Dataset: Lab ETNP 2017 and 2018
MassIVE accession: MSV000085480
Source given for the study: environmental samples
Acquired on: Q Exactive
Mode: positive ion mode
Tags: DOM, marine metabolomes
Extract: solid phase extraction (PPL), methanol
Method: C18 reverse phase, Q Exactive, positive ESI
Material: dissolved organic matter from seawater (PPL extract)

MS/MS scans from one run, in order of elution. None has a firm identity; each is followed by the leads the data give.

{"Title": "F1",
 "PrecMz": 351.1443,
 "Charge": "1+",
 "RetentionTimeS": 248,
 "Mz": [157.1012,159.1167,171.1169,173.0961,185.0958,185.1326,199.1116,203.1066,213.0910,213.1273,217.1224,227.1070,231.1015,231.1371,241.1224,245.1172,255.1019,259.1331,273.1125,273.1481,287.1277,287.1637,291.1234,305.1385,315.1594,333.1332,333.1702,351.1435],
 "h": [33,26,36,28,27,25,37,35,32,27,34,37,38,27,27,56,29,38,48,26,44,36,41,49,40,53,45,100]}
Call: Likely formula C18H22O7 ([M+H]+, ion C18H23O7+). Confidence 0.90.
Fragment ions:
  157.1012 = C12H13+
  159.1167 = C12H15+
  171.1169 = C13H15+
  173.0961 = C12H13O+
  185.0958 = C13H13O+
  185.1326 = C14H17+
  199.1116 = C14H15O+
  203.1066 = C13H15O2+
  213.0910 = C14H13O2+
  213.1273 = C15H17O+
  217.1224 = C14H17O2+
  227.1070 = C15H15O2+
  231.1015 = C14H15O3+
  231.1371 = C15H19O2+
  241.1224 = C16H17O2+
  245.1172 = C15H17O3+
  255.1019 = C16H15O3+ (C2H8O4 lost)
  259.1331 = C16H19O3+ (C2H4O4 lost)
  273.1125 = C16H17O4+ (C2H6O3 lost)
  273.1481 = C17H21O3+ (CH2O4 lost)
  287.1277 = C17H19O4+ (CH2O2 + H2O lost)
  291.1234 = C16H19O5+ (C2H4O2 lost)
  305.1385 = C17H21O5+ (CH2O2 lost)
  333.1332 = C18H21O6+ (H2O lost)
  351.1435 = precursor

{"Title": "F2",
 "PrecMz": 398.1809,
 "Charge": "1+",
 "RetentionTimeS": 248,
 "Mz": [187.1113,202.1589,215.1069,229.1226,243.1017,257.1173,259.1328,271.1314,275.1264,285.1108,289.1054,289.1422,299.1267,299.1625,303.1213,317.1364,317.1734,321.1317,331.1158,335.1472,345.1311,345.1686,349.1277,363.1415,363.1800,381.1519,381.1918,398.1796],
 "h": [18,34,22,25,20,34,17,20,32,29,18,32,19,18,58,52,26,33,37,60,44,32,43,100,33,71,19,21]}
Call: The ion is C19H28NO8+.

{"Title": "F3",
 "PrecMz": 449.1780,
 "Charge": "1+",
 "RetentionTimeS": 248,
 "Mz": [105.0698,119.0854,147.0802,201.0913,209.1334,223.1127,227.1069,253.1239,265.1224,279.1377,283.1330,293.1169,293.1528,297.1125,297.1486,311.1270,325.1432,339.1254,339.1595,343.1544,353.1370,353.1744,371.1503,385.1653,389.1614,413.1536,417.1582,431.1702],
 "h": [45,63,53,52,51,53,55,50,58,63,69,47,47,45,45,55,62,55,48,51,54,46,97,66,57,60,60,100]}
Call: Reads as calcium adduct ion (CaC17H33N2O9+). Confidence 0.52.

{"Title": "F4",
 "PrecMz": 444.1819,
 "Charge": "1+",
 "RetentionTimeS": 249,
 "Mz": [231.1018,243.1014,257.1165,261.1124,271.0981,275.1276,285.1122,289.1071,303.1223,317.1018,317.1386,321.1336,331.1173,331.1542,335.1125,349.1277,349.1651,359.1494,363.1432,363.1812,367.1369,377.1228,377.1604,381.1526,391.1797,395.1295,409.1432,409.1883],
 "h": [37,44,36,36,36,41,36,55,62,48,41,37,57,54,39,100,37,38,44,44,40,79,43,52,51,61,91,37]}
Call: Likely metal adduct ion. Confidence 0.62.

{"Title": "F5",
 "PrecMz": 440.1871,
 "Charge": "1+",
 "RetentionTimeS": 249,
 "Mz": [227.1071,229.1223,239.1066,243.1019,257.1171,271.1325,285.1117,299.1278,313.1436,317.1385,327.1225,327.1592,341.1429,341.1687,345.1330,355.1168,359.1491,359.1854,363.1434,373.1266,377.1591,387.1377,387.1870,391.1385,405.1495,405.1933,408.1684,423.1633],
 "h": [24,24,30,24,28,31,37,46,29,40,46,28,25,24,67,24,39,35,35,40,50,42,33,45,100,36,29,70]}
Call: Losses from the precursor: H2O + NH3 to 405.1495.

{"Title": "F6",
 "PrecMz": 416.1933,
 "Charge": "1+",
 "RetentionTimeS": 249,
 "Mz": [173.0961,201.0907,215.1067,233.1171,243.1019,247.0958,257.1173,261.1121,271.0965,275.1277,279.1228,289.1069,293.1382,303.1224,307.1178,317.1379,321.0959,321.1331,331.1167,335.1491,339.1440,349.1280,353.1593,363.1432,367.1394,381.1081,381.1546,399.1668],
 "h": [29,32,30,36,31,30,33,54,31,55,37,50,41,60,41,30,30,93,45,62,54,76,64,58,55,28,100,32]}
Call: Reads as calcium adduct ion (CaC15H36O10+). Confidence 0.81.

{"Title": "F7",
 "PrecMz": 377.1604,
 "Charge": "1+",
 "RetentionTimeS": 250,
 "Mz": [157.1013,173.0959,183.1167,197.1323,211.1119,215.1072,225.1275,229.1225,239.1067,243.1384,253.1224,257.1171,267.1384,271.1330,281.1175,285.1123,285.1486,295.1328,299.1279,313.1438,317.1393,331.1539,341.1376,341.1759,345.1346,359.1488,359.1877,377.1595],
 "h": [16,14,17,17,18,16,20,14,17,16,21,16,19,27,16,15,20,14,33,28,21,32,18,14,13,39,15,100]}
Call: Likely formula C20H24O7 ([M+H]+, ion C20H25O7+). Confidence 0.74.
Fragment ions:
  157.1013 = C12H13+
  173.0959 = C12H13O+
  183.1167 = C14H15+
  197.1323 = C15H17+
  211.1119 = C15H15O+
  215.1072 = C14H15O2+
  225.1275 = C16H17O+
  229.1225 = C15H17O2+
  239.1067 = C16H15O2+
  243.1384 = C16H19O2+
  253.1224 = C17H17O2+
  257.1171 = C16H17O3+
  267.1384 = C18H19O2+
  271.1330 = C17H19O3+
  281.1175 = C18H17O3+ (C2H8O4 lost)
  285.1123 = C17H17O4+ (C3H8O3 lost)
  285.1486 = C18H21O3+ (C2H4O4 lost)
  295.1328 = C19H19O3+ (CH6O4 lost)
  299.1279 = C18H19O4+ (C2H6O3 lost)
  313.1438 = C19H21O4+ (CH2O2 + H2O lost)
  317.1393 = C18H21O5+ (C2H4O2 lost)
  331.1539 = C19H23O5+ (CH2O2 lost)
  341.1376 = C20H21O5+ (2 H2O lost)
  359.1488 = C20H23O6+ (H2O lost)
  377.1595 = precursor
Candidates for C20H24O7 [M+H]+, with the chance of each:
  0.06 Ailanthone, C=C1C(O)C2(O)OCC34C(CC5C(C)=CC(=O)C(O)C5(C)C23)OC(=O)CC14
  0.05 CC1C(=O)OC2CC34C5CC(C(C)(C)C)C36CC(=O)OC6OC4(C(=O)O5)C21
  0.05 Shinjudilactone, CC1=CC(=O)C(O)C2(C)C1CC1OC(=O)CC3C(C)C4(O)C(=O)OCC13C42
  0.84 none of these

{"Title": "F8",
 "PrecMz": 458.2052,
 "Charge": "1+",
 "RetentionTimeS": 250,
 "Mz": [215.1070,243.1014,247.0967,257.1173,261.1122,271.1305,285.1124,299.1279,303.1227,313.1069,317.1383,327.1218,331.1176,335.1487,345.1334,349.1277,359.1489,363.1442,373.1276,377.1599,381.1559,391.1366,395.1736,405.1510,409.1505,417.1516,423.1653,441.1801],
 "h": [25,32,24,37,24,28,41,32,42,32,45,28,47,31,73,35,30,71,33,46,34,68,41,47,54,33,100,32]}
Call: Likely metal adduct ion. Confidence 0.64.

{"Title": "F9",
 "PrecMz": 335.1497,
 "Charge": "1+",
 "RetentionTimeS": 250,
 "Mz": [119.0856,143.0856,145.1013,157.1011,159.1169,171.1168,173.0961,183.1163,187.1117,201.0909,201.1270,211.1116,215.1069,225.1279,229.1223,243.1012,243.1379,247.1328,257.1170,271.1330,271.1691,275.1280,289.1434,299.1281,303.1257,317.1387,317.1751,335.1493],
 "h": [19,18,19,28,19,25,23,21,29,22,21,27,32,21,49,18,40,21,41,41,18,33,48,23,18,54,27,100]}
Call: Likely formula C18H22O6 ([M+H]+, ion C18H23O6+). Confidence 0.74.
Fragment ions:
  119.0856 = C9H11+
  143.0856 = C11H11+
  145.1013 = C11H13+
  157.1011 = C12H13+
  159.1169 = C12H15+
  171.1168 = C13H15+
  173.0961 = C12H13O+
  183.1163 = C14H15+
  187.1117 = C13H15O+
  201.0909 = C13H13O2+
  201.1270 = C14H17O+
  211.1116 = C15H15O+
  215.1069 = C14H15O2+
  225.1279 = C16H17O+
  229.1223 = C15H17O2+
  243.1012 = C15H15O3+ (C3H8O3 lost)
  243.1379 = C16H19O2+ (C2H4O4 lost)
  247.1328 = C15H19O3+ (C3H4O3 lost)
  257.1170 = C16H17O3+ (C2H6O3 lost)
  271.1330 = C17H19O3+ (CH2O2 + H2O lost)
  275.1280 = C16H19O4+ (C2H4O2 lost)
  289.1434 = C17H21O4+ (CH2O2 lost)
  299.1281 = C18H19O4+ (2 H2O lost)
  317.1387 = C18H21O5+ (H2O lost)
  335.1493 = precursor

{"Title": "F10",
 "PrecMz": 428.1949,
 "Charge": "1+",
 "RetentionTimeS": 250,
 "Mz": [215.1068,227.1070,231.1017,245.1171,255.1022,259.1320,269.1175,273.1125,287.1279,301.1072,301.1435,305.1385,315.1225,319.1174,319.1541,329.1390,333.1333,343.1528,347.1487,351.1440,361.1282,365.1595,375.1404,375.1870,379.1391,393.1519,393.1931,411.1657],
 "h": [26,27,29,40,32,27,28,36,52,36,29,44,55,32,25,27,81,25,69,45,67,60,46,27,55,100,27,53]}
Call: Likely metal adduct ion. Confidence 0.69.

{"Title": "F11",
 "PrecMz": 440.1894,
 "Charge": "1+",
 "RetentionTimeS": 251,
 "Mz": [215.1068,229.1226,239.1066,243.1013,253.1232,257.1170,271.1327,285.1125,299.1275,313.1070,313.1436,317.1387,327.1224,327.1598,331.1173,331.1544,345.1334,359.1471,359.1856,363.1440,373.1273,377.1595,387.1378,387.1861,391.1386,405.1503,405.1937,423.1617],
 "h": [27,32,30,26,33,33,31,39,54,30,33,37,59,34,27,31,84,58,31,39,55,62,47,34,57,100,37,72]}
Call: Likely formula C21H26O9 ([M+NH4]+, ion C21H30NO9+). Confidence 0.97.
Fragment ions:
  215.1068 = C14H15O2+
  229.1226 = C15H17O2+
  239.1066 = C16H15O2+
  243.1013 = C15H15O3+
  257.1170 = C16H17O3+
  271.1327 = C17H19O3+
  299.1275 = C18H19O4+
  313.1070 = C18H17O5+
  313.1436 = C19H21O4+
  317.1387 = C18H21O5+
  327.1224 = C19H19O5+
  327.1598 = C20H23O4+
  331.1173 = C18H19O6+
  331.1544 = C19H23O5+
  345.1334 = C19H21O6+ (C2H9NO3 lost)
  363.1440 = C19H23O7+ (C2H7NO2 lost)
  373.1273 = C20H21O7+ (CH9NO2 lost)
  377.1595 = C20H25O7+ (CH5NO2 lost)
  391.1386 = C20H23O8+ (CH7NO lost)

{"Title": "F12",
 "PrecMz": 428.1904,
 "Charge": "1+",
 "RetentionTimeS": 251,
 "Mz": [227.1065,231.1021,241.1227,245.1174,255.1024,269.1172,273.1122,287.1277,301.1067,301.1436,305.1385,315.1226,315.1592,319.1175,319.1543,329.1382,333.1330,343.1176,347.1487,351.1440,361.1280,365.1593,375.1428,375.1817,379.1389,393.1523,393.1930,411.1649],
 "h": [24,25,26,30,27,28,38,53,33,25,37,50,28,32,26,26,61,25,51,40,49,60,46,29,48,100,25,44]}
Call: Likely formula C20H26O9 ([M+NH4]+, ion C20H30NO9+). Confidence 0.95.
Fragment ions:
  227.1065 = C15H15O2+
  231.1021 = C14H15O3+
  245.1174 = C15H17O3+
  269.1172 = C17H17O3+
  287.1277 = C17H19O4+
  301.1067 = C17H17O5+
  301.1436 = C18H21O4+
  305.1385 = C17H21O5+
  315.1226 = C18H19O5+
  315.1592 = C19H23O4+
  319.1175 = C17H19O6+
  319.1543 = C18H23O5+
  329.1382 = C19H21O5+ (CH9NO4 lost)
  333.1330 = C18H21O6+ (C2H9NO3 lost)
  343.1176 = C19H19O6+ (CH11NO3 lost)
  347.1487 = C19H23O6+ (CH7NO3 lost)
  351.1440 = C18H23O7+ (C2H7NO2 lost)
  361.1280 = C19H21O7+ (CH9NO2 lost)
  365.1593 = C19H25O7+ (CH5NO2 lost)
  375.1428 = C20H23O7+ (2 H2O + NH3 lost)
  379.1389 = C19H23O8+ (CH7NO lost)
  411.1649 = C20H27O9+ (NH3 lost)

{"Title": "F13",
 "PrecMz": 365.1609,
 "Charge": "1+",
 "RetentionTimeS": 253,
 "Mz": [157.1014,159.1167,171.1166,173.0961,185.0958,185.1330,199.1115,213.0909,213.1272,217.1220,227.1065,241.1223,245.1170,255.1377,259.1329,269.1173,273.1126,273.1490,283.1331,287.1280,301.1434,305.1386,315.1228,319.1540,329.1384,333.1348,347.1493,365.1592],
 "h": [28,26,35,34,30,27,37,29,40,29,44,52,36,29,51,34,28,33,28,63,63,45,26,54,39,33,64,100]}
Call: Likely formula C19H24O7 ([M+H]+, ion C19H25O7+). Confidence 0.89.
Fragment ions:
  157.1014 = C12H13+
  159.1167 = C12H15+
  171.1166 = C13H15+
  173.0961 = C12H13O+
  185.0958 = C13H13O+
  185.1330 = C14H17+
  199.1115 = C14H15O+
  213.0909 = C14H13O2+
  213.1272 = C15H17O+
  217.1220 = C14H17O2+
  227.1065 = C15H15O2+
  241.1223 = C16H17O2+
  245.1170 = C15H17O3+
  255.1377 = C17H19O2+
  259.1329 = C16H19O3+
  269.1173 = C17H17O3+ (C2H8O4 lost)
  273.1126 = C16H17O4+ (C3H8O3 lost)
  273.1490 = C17H21O3+ (C2H4O4 lost)
  283.1331 = C18H19O3+ (CH6O4 lost)
  287.1280 = C17H19O4+ (C2H6O3 lost)
  301.1434 = C18H21O4+ (CH2O2 + H2O lost)
  305.1386 = C17H21O5+ (C2H4O2 lost)
  315.1228 = C18H19O5+ (CH6O2 lost)
  319.1540 = C18H23O5+ (CH2O2 lost)
  329.1384 = C19H21O5+ (2 H2O lost)
  347.1493 = C19H23O6+ (H2O lost)
  365.1592 = precursor

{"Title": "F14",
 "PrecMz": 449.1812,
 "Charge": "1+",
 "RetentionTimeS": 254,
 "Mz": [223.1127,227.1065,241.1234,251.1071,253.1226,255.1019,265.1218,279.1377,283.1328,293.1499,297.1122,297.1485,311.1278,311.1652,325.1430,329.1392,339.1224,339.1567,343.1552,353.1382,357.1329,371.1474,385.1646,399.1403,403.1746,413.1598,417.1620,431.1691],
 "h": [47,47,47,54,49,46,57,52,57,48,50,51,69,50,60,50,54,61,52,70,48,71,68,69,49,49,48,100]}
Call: Tentative composition C23H29O9+. This scan alone may not settle the call. Confidence 0.73.
Fragment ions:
  227.1065 = C15H15O2+
  251.1071 = C17H15O2+
  253.1226 = C17H17O2+
  255.1019 = C16H15O3+
  265.1218 = C18H17O2+
  279.1377 = C19H19O2+
  283.1328 = C18H19O3+
  297.1122 = C18H17O4+
  297.1485 = C19H21O3+
  311.1278 = C19H19O4+
  311.1652 = C20H23O3+
  325.1430 = C20H21O4+
  329.1392 = C19H21O5+
  339.1224 = C20H19O5+
  343.1552 = C20H23O5+
  353.1382 = C21H21O5+ (C2H8O4 lost)
  357.1329 = C20H21O6+ (C3H8O3 lost)
  385.1646 = C22H25O6+ (CH2O2 + H2O lost)
  403.1746 = C22H27O7+ (CH2O2 lost)
  413.1598 = C23H25O7+ (2 H2O lost)
  431.1691 = C23H27O8+ (H2O lost)

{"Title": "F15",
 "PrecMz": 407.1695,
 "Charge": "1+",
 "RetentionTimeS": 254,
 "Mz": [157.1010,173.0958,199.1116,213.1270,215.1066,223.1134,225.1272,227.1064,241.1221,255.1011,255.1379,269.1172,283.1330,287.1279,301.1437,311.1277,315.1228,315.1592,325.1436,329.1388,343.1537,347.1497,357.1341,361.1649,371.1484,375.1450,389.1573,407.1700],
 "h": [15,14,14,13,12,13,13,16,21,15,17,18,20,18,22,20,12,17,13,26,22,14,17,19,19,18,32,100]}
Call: Likely formula C21H26O8 ([M+H]+, ion C21H27O8+). Confidence 0.93.
Fragment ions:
  157.1010 = C12H13+
  173.0958 = C12H13O+
  199.1116 = C14H15O+
  213.1270 = C15H17O+
  215.1066 = C14H15O2+
  225.1272 = C16H17O+
  227.1064 = C15H15O2+
  241.1221 = C16H17O2+
  255.1011 = C16H15O3+
  255.1379 = C17H19O2+
  269.1172 = C17H17O3+
  283.1330 = C18H19O3+
  287.1279 = C17H19O4+
  301.1437 = C18H21O4+
  311.1277 = C19H19O4+ (C2H8O4 lost)
  315.1228 = C18H19O5+ (C3H8O3 lost)
  315.1592 = C19H23O4+ (C2H4O4 lost)
  325.1436 = C20H21O4+ (CH6O4 lost)
  329.1388 = C19H21O5+ (C2H6O3 lost)
  343.1537 = C20H23O5+ (CH2O2 + H2O lost)
  347.1497 = C19H23O6+ (C2H4O2 lost)
  357.1341 = C20H21O6+ (CH6O2 lost)
  361.1649 = C20H25O6+ (CH2O2 lost)
  371.1484 = C21H23O6+ (2 H2O lost)
  375.1450 = C20H23O7+ (CH4O lost)
  407.1700 = precursor
